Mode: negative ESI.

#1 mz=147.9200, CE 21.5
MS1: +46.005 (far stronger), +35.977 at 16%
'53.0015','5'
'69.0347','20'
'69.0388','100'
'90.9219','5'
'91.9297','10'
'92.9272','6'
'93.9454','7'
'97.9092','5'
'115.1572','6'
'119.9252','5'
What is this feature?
Likely inorganic or metal-containing ion. A better scan would help confirm this. Eluted at 556 s.

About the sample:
Organism: Solanum lycopersicum
Acquired on: Thermo Q Exactive Plus Orbitrap
Treatment: control (no waterlogging)
Method: C30 reversed phase, negative mode
Material: roots
Strain: Moneymaker
Extract: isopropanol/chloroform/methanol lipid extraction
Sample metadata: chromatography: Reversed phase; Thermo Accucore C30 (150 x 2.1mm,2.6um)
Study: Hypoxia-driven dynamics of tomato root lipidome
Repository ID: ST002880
